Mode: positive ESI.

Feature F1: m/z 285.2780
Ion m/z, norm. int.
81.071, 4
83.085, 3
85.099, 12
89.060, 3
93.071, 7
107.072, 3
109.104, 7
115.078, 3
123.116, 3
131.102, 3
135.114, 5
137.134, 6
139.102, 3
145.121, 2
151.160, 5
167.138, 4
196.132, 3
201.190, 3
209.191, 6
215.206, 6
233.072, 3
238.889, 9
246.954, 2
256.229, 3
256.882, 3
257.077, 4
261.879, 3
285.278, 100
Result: Best ion formula, uncertain: C18H37O2+. Retention 11.0 min.

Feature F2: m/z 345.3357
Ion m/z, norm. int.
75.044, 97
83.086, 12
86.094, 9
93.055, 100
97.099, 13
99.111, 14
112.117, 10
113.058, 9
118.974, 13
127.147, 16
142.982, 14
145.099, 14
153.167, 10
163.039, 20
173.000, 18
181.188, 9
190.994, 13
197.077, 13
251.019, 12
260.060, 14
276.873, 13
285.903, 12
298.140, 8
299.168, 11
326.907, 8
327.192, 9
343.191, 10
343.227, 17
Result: Best ion formula, uncertain: C21H45O3+. Retention 11.0 min.

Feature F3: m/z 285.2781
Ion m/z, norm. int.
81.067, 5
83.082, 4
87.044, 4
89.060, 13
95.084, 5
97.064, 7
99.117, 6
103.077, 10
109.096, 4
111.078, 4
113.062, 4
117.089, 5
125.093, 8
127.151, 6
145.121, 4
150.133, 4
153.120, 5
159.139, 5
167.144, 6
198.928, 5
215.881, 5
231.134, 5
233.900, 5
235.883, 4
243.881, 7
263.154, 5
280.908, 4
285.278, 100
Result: Ion formula C18H37O2+; adduct and structure open. Retention 11.0 min.

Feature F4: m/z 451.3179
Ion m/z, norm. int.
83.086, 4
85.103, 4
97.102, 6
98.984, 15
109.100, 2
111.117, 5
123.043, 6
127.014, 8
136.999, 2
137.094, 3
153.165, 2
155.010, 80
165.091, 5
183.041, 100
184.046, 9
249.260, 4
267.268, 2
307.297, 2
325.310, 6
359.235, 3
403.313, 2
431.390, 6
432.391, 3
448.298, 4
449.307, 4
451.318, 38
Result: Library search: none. Ranked ion formulas (unconfirmed): C23H48O6P+, score 0.43. Small ions: 165.091 C10H13O2+. Retention 11.0 min.

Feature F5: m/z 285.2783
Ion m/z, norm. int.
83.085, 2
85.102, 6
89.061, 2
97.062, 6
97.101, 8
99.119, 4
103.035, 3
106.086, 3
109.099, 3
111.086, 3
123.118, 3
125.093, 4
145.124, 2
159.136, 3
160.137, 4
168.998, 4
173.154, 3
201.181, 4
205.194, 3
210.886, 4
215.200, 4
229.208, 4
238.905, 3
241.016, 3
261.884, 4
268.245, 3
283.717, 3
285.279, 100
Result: Ion formula C18H37O2+; adduct and structure open. Retention 11.0 min.

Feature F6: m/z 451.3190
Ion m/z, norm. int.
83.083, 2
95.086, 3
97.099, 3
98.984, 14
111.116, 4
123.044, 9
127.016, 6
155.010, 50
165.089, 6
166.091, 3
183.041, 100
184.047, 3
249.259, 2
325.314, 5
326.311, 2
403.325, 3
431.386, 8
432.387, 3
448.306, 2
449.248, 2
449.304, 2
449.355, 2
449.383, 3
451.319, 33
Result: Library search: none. Ranked ion formulas (unconfirmed): C23H48O6P+, score 0.14. Small ions: 123.044 C7H7O2+. Retention 11.0 min.

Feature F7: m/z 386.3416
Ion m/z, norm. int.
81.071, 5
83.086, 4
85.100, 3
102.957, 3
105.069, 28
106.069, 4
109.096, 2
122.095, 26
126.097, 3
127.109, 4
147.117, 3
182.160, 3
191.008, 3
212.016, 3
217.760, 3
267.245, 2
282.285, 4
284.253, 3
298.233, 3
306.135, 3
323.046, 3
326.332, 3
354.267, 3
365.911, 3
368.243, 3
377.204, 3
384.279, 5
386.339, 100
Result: Likely the lipid FA 18:1 amide of phenethylamine (C26H43NO, [M+H]+). (p = 0.75). Retention 11.0 min.
Peak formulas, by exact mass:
  386.339 C26H44NO+ (precursor)
  147.117 C11H15+
  122.095 C8H12N+
  105.069 C8H9+
  83.086 C6H11+

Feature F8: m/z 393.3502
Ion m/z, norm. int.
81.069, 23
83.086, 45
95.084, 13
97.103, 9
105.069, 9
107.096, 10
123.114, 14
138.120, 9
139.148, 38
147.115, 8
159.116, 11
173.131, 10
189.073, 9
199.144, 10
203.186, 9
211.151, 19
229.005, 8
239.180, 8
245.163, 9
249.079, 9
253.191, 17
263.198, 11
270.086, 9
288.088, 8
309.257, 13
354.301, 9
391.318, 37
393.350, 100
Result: Best ion formula, uncertain: C29H45+. Retention 11.0 min.

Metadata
Organism: Mus musculus
Instrument: maXis
Sample metadata: treatment: saline, Streptococcus; material: feces
Data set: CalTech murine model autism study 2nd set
